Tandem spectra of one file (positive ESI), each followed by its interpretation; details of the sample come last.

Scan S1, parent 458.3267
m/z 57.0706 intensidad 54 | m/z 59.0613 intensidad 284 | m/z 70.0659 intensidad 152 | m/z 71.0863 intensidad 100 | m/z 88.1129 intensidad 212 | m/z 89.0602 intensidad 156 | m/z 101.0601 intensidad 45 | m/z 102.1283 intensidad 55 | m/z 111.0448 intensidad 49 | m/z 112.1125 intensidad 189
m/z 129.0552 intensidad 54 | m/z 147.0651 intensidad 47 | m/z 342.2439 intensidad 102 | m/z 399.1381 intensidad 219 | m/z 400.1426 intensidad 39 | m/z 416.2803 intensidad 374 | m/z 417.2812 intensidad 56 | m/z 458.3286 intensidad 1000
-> Neutral losses: C3H6 to 416.2803. Low-mass fragments fit 112.1125 C7H14N+, 102.1283 C6H16N+, 89.0602 C4H9O2+, 88.1129 C5H14N+, 71.0863 C5H11+, 70.0659 C4H8N+, 59.0613 C2H7N2+, 57.0706 C4H9+. Possible markers: 89.0602 (polyethylene glycol unit), 70.0659 (proline immonium). No formula scored well. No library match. tR 1.8 min.

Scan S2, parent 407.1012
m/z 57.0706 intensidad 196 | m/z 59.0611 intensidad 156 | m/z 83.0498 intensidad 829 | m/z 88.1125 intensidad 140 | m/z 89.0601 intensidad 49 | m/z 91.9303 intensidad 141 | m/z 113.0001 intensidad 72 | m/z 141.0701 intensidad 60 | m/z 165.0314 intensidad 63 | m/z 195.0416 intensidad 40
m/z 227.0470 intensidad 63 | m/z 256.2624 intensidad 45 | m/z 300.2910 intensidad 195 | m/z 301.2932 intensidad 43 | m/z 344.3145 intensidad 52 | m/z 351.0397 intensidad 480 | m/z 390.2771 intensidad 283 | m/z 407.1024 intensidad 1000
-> Tentative composition C20H20N2NaO4S+. This ion alone may not settle the call. tR 2.2 min.

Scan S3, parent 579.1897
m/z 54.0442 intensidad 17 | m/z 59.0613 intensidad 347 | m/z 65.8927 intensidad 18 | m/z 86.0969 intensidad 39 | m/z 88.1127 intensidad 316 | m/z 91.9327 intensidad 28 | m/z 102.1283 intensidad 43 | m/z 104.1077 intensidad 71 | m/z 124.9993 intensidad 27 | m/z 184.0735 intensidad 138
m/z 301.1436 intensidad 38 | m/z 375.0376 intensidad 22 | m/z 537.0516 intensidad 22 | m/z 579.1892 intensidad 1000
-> Low-mass fragments fit 104.1077 C5H14NO+, 102.1283 C6H16N+, 88.1127 C5H14N+, 86.0969 C5H12N+, 59.0613 C2H7N2+. Possible markers: 104.1077 (choline). No formula scored well. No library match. tR 2.5 min.

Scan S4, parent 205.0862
m/z 57.0708 intensidad 106 = C4H9+ | m/z 78.9528 intensidad 27 | m/z 84.9605 intensidad 23 | m/z 116.0532 intensidad 21 | m/z 119.9791 intensidad 53 | m/z 121.0288 intensidad 62 = C7H5O2+ | m/z 149.0235 intensidad 1000 = C8H5O3+ | m/z 150.0270 intensidad 56 | m/z 158.9632 intensidad 21 | m/z 163.9686 intensidad 103
m/z 181.9791 intensidad 45
-> [M+H-H2O]+ of C12H14O4; a weak lead is Monobutyl phthalate, CCCCOC(=O)c1ccccc1C(=O)O or something close to it. Likely class: Benzene and substituted derivatives. Estimated probability 0.55. tR 2.6 min.
Candidates for C12H14O4 [M+H-H2O]+, with the chance of each: Monobutyl phthalate, CCCCOC(=O)c1ccccc1C(=O)O: 21% | none of these: 79%

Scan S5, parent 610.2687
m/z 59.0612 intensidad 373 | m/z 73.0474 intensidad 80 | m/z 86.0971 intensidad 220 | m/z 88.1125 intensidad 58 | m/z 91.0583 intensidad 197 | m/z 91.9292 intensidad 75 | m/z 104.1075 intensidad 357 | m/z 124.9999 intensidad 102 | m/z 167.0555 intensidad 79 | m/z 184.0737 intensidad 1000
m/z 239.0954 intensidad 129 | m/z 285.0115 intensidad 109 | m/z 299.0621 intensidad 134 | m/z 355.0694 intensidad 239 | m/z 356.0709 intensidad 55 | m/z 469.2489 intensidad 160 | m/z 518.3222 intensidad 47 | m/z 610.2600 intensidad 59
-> Neutral losses: C2H8NO4P to 469.2489. Low-mass fragments fit 104.1075 C5H14NO+, 88.1125 C5H14N+, 86.0971 C5H12N+, 59.0612 C2H7N2+. Possible markers: 104.1075 (choline). No formula scored well. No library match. tR 2.7 min.

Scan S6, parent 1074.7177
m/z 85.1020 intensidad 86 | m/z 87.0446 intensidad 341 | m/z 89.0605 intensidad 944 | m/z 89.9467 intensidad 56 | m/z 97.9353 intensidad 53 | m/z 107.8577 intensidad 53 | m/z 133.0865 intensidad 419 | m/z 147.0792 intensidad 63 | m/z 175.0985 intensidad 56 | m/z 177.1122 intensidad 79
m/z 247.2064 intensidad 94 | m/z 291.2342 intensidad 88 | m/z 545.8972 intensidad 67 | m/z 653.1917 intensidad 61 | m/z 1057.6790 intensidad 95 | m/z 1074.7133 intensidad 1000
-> Low-mass fragments fit 89.0605 C4H9O2+, 87.0446 C4H7O2+, 85.1020 C6H13+. Possible markers: 89.0605 (polyethylene glycol unit). No formula scored well. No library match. tR 2.8 min.

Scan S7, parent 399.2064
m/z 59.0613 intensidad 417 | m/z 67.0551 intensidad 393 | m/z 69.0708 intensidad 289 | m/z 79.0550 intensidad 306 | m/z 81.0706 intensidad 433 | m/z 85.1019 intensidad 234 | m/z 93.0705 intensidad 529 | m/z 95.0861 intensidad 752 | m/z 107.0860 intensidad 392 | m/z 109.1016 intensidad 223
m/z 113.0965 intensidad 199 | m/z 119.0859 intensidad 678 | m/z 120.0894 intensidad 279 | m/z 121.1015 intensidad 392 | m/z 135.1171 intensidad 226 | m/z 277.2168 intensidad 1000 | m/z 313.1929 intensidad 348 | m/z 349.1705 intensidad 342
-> Low-mass fragments fit 121.1015 C9H13+, 119.0859 C9H11+, 109.1016 C8H13+, 107.0860 C8H11+, 95.0861 C7H11+, 93.0705 C7H9+, 85.1019 C6H13+, 81.0706 C6H9+, 79.0550 C6H7+, 69.0708 C5H9+, 67.0551 C5H7+, 59.0613 C2H7N2+. Formula candidates: C18H31N4O4S+ 0.26. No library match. tR 3.0 min.

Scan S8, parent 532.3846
m/z 57.0708 intensidad 298 = C4H9+ from *C(C)(C)C | m/z 59.0613 intensidad 762 | m/z 71.0864 intensidad 517 = C5H11+ from *CC(C)(C)C | m/z 73.0292 intensidad 86 = C3H5O2+ | m/z 89.0604 intensidad 1000 | m/z 91.9296 intensidad 153 | m/z 93.0704 intensidad 73 = C7H9+ | m/z 121.0651 intensidad 480 = C8H9O+ | m/z 133.0862 intensidad 599 | m/z 147.0808 intensidad 184 = C10H11O+
m/z 165.0909 intensidad 160 = C10H13O2+ | m/z 177.1126 intensidad 135 | m/z 233.1903 intensidad 259 = C16H25O+ from *CCOc1ccc(C(C)(C)CC(C)(C)C)cc1 | m/z 277.2177 intensidad 267 = C18H29O2+ from *CCOCCOc1ccc(C(C)(C)CC(C)(C)C)cc1 | m/z 403.2347 intensidad 208 = C20H35O8+ from *c1ccc(OCCOCCOCCOCCOCCOCCOCCO)cc1 | m/z 515.3598 intensidad 851 = C28H51O8+ | m/z 516.3625 intensidad 235 | m/z 532.3846 intensidad 344 = C28H54NO8+ precursor
-> [M+NH4]+ of C28H50O8, probably CC(C)(C)CC(C)(C)c1ccc(OCCOCCOCCOCCOCCOCCOCCO)cc1. Likely class: Benzene and substituted derivatives. Estimated probability 0.71. tR 3.1 min.
Candidates for C28H50O8 [M+NH4]+, with the chance of each: CC(C)(C)CC(C)(C)c1ccc(OCCOCCOCCOCCOCCOCCOCCO)cc1: 71% | CCCCCCCCc1ccc(OCCOCCOCCOCCOCCOCCOCCO)cc1: 6% | none of these: 23%

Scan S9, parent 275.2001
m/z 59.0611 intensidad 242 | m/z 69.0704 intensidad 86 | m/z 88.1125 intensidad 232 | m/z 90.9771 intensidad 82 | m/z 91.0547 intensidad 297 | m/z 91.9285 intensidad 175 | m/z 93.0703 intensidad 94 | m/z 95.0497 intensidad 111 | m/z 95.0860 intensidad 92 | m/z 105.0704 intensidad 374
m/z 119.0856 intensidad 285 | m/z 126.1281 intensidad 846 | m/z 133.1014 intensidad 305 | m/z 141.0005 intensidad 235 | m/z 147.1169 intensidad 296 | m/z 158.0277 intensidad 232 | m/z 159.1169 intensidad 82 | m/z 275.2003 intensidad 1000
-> Composition C18H27O2+; not identified further. Possibly formed in the source. tR 3.1 min.

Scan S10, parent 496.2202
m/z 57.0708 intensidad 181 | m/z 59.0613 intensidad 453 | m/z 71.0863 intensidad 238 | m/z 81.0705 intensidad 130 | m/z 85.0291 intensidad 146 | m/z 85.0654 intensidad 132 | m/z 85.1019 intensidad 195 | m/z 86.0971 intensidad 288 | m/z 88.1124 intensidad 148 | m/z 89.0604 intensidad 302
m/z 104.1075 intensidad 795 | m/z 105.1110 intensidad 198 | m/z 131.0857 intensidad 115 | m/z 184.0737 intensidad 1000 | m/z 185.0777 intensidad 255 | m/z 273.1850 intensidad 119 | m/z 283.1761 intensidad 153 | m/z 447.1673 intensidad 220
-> Low-mass fragments fit 104.1075 C5H14NO+, 89.0604 C4H9O2+, 88.1124 C5H14N+, 86.0971 C5H12N+, 85.1019 C6H13+, 85.0291 C4H5O2+, 81.0705 C6H9+, 71.0863 C5H11+, 59.0613 C2H7N2+, 57.0708 C4H9+. Possible markers: 104.1075 (choline), 89.0604 (polyethylene glycol unit). No formula scored well. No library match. tR 3.2 min.

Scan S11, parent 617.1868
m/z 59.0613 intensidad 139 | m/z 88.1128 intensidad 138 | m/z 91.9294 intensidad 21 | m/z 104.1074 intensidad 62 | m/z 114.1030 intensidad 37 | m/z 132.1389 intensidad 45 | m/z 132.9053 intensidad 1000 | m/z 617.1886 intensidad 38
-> Low-mass fragments fit 104.1074 C5H14NO+, 88.1128 C5H14N+, 59.0613 C2H7N2+. No formula scored well. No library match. tR 3.8 min.

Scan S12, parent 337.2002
m/z 57.0707 intensidad 276 = C4H9+ | m/z 59.0613 intensidad 684 | m/z 67.0550 intensidad 103 = C5H7+ | m/z 69.0706 intensidad 235 = C5H9+ | m/z 79.0549 intensidad 277 = C6H7+ | m/z 81.0705 intensidad 396 = C6H9+ | m/z 85.0653 intensidad 208 = C5H9O+ | m/z 93.0704 intensidad 215 = C7H9+ | m/z 95.0861 intensidad 225 = C7H11+ | m/z 103.0760 intensidad 323 = C5H11O2+
m/z 109.0652 intensidad 217 = C7H9O+ | m/z 111.0811 intensidad 386 = C7H11O+ | m/z 127.0759 intensidad 179 = C7H11O2+ | m/z 133.1018 intensidad 342 = C10H13+ | m/z 149.0965 intensidad 1000 = C10H13O+ | m/z 153.0911 intensidad 218 = C9H13O2+ | m/z 171.1019 intensidad 358 = C9H15O3+ | m/z 305.2122 intensidad 100
-> Likely formula C19H28O5 ([M+H]+, ion C19H29O5+). Estimated probability 0.89. tR 3.8 min.

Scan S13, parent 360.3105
m/z 55.0550 intensidad 123 = C4H7+ | m/z 67.0550 intensidad 480 = C5H7+ | m/z 69.0708 intensidad 448 = C5H9+ | m/z 81.0707 intensidad 550 = C6H9+ | m/z 83.0862 intensidad 142 = C6H11+ | m/z 93.0704 intensidad 69 = C7H9+ | m/z 95.0862 intensidad 491 = C7H11+ | m/z 107.0863 intensidad 69 = C8H11+ | m/z 109.1016 intensidad 195 = C8H13+ | m/z 121.1014 intensidad 66 = C9H13+
m/z 123.1171 intensidad 165 = C9H15+ | m/z 135.1174 intensidad 55 = C10H15+ | m/z 137.1326 intensidad 143 = C10H17+ | m/z 147.1169 intensidad 152 = C11H15+ | m/z 279.2322 intensidad 1000 = C18H31O2+ | m/z 280.2357 intensidad 128 | m/z 311.2587 intensidad 857 = C19H35O3+ | m/z 312.2621 intensidad 122
-> Tentative composition C20H42NO4+. Estimated probability 0.56. tR 3.8 min.

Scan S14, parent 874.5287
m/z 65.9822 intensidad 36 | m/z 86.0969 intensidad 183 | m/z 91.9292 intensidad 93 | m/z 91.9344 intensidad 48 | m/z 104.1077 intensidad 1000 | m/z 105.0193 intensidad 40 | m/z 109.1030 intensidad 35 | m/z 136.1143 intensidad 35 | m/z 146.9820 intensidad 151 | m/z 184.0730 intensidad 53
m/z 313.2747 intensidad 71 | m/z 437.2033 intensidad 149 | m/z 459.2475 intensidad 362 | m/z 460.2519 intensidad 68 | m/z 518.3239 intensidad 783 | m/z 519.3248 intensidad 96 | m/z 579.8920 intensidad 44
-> Low-mass fragments fit 104.1077 C5H14NO+, 86.0969 C5H12N+. Possible markers: 104.1077 (choline). No formula scored well. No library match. tR 3.9 min.

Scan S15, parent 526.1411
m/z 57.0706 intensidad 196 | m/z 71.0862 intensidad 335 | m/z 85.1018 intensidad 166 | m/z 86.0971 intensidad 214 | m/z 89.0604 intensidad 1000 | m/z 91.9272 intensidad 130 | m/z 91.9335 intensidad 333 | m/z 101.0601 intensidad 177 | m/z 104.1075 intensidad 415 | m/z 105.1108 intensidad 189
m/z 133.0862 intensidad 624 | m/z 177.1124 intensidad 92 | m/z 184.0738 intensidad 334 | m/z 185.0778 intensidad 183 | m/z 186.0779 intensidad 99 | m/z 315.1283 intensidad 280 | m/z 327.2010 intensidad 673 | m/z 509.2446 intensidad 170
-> Low-mass fragments fit 104.1075 C5H14NO+, 89.0604 C4H9O2+, 86.0971 C5H12N+, 85.1018 C6H13+, 71.0862 C5H11+, 57.0706 C4H9+. Possible markers: 104.1075 (choline), 89.0604 (polyethylene glycol unit). No formula scored well. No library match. tR 4.2 min.

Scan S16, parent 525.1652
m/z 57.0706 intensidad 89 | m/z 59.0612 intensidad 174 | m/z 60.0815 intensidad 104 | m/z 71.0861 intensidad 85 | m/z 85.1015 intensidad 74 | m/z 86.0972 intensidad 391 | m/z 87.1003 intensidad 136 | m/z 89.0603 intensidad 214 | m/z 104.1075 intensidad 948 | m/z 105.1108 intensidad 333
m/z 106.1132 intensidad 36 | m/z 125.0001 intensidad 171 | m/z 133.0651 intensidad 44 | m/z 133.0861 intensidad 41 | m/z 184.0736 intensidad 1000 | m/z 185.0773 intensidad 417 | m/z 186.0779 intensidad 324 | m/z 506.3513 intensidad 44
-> Low-mass fragments fit 104.1075 C5H14NO+, 89.0603 C4H9O2+, 86.0972 C5H12N+, 85.1015 C6H13+, 71.0861 C5H11+, 60.0815 C3H10N+, 59.0612 C2H7N2+, 57.0706 C4H9+. Possible markers: 104.1075 (choline), 89.0603 (polyethylene glycol unit). No formula scored well. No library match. tR 4.2 min.

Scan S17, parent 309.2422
m/z 55.0550 intensidad 67 = C4H7+ | m/z 57.0707 intensidad 124 = C4H9+ | m/z 59.0500 intensidad 304 = C3H7O+ | m/z 67.0551 intensidad 129 = C5H7+ | m/z 69.0707 intensidad 125 = C5H9+ | m/z 79.0548 intensidad 79 = C6H7+ | m/z 81.0705 intensidad 94 = C6H9+ | m/z 83.0862 intensidad 123 = C6H11+ | m/z 87.0447 intensidad 132 = C4H7O2+ | m/z 91.9298 intensidad 99
m/z 93.0704 intensidad 129 = C7H9+ | m/z 95.0864 intensidad 136 = C7H11+ | m/z 101.0965 intensidad 84 = C6H13O+ | m/z 103.0759 intensidad 1000 = C5H11O2+ | m/z 109.1017 intensidad 77 = C8H13+ | m/z 131.1068 intensidad 183 = C7H15O2+ | m/z 277.2161 intensidad 86 = C18H29O2+ | m/z 309.2429 intensidad 269 = C19H33O3+ precursor
-> Tentative composition C19H33O3+. Estimated probability 0.74. tR 4.3 min.

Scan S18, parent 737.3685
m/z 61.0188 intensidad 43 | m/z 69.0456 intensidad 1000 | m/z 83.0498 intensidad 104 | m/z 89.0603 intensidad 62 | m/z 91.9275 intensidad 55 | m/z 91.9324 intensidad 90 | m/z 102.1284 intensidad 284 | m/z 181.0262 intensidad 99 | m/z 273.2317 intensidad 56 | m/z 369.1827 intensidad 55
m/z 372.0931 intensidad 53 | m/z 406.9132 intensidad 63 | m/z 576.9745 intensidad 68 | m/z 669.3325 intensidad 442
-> Low-mass fragments fit 102.1284 C6H16N+, 89.0603 C4H9O2+, 69.0456 C3H5N2+. No formula scored well. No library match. tR 4.4 min.

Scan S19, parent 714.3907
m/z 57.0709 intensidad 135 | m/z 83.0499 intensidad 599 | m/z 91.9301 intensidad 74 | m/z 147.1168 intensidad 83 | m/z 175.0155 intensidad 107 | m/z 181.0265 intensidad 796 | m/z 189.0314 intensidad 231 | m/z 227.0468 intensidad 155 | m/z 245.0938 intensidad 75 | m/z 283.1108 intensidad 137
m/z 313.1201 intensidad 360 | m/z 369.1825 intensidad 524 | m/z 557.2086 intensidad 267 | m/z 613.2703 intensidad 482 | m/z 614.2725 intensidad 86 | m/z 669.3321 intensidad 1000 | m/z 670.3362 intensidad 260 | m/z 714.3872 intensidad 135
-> Neutral losses: C2H7N to 669.3321. Low-mass fragments fit 57.0709 C4H9+. No formula scored well. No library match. tR 4.8 min.

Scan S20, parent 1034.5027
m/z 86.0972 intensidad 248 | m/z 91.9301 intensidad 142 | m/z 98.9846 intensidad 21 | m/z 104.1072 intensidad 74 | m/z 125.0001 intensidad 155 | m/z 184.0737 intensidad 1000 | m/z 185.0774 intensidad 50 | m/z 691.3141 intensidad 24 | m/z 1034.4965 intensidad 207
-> Low-mass fragments fit 104.1072 C5H14NO+, 86.0972 C5H12N+. No formula scored well. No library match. tR 4.9 min.

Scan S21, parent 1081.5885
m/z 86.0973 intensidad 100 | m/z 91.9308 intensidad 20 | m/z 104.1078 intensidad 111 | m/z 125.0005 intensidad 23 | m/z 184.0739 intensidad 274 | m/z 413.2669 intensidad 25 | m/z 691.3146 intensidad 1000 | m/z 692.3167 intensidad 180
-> Low-mass fragments fit 104.1078 C5H14NO+, 86.0973 C5H12N+. No formula scored well. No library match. tR 4.9 min.

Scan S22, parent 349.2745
m/z 69.0706 intensidad 141 = C5H9+ | m/z 81.0706 intensidad 103 = C6H9+ | m/z 83.0861 intensidad 105 = C6H11+ | m/z 91.9317 intensidad 137 | m/z 95.0861 intensidad 129 = C7H11+ | m/z 97.1017 intensidad 45 = C7H13+ | m/z 109.1016 intensidad 51 = C8H13+ | m/z 113.0605 intensidad 49 = C6H9O2+ | m/z 121.1017 intensidad 30 = C9H13+ | m/z 123.0809 intensidad 307 = C8H11O+
m/z 123.1173 intensidad 31 = C9H15+ | m/z 133.1020 intensidad 46 = C10H13+ | m/z 149.1331 intensidad 40 = C11H17+ | m/z 165.1286 intensidad 38 = C11H17O+ | m/z 179.1435 intensidad 515 = C12H19O+ | m/z 180.1462 intensidad 37 | m/z 293.2121 intensidad 160 = C18H29O3+ | m/z 349.2739 intensidad 1000 = C22H37O3+ precursor
-> Likely formula C22H36O3 ([M+H]+, ion C22H37O3+). Estimated probability 0.76. tR 5.0 min.
Candidates for C22H36O3 [M+H]+, with the chance of each: 12,15-Epoxy-13,14-dimethyleicosa-10,12,14-trienoic acid, CCCCCc1oc(C=CCCCCCCCCC(=O)O)c(C)c1C: 38% | none of these: 62%

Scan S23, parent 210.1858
m/z 55.0551 intensidad 111 = C4H7+ | m/z 67.0550 intensidad 288 = C5H7+ | m/z 69.0707 intensidad 199 = C5H9+ | m/z 81.0706 intensidad 439 = C6H9+ | m/z 83.0862 intensidad 240 = C6H11+ | m/z 93.0704 intensidad 194 = C7H9+ | m/z 95.0862 intensidad 628 = C7H11+ | m/z 97.0654 intensidad 123 = C6H9O+ | m/z 97.1018 intensidad 157 = C7H13+ | m/z 107.0861 intensidad 129 = C8H11+
m/z 109.1017 intensidad 290 = C8H13+ | m/z 119.0859 intensidad 151 | m/z 133.1014 intensidad 149 = C10H13+ | m/z 149.0235 intensidad 1000 | m/z 150.0269 intensidad 456 | m/z 175.1483 intensidad 338 = C13H19+ | m/z 193.1593 intensidad 125 = C13H21O+ | m/z 210.1855 intensidad 469 = C13H24NO+ precursor
-> Composition C13H24NO+; not identified further. Estimated probability 1.00. tR 5.3 min.

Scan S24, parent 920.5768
m/z 71.0736 intensidad 44 | m/z 77.9490 intensidad 34 | m/z 81.0708 intensidad 33 | m/z 86.0972 intensidad 516 = C5H12N+ | m/z 91.9309 intensidad 100 | m/z 125.0003 intensidad 158 | m/z 132.9048 intensidad 27 | m/z 146.9821 intensidad 171 = C2H5NaO4P+ | m/z 184.0738 intensidad 1000 | m/z 185.0778 intensidad 41
m/z 325.2156 intensidad 27 | m/z 701.5332 intensidad 874 | m/z 701.6552 intensidad 29 | m/z 702.5374 intensidad 315 | m/z 737.5082 intensidad 39 | m/z 861.5090 intensidad 217 = C49H75NaO9P+ | m/z 862.4965 intensidad 36 | m/z 920.5794 intensidad 747 = C52H84NNaO9P+ precursor
-> Tentative composition C52H84NNaO9P+. This ion alone may not settle the call. Estimated probability 0.79. tR 5.6 min.

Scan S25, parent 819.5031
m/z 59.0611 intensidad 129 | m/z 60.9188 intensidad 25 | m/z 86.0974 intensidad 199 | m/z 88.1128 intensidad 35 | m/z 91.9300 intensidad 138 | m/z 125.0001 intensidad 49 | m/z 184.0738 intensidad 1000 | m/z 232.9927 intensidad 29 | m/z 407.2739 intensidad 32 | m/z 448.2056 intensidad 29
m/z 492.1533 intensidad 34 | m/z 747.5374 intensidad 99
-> Low-mass fragments fit 86.0974 C5H12N+, 59.0611 C2H7N2+. No formula scored well. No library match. tR 5.9 min.

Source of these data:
Organism: Homo sapiens
Mass spectrometer: Q-Exactive
Preparation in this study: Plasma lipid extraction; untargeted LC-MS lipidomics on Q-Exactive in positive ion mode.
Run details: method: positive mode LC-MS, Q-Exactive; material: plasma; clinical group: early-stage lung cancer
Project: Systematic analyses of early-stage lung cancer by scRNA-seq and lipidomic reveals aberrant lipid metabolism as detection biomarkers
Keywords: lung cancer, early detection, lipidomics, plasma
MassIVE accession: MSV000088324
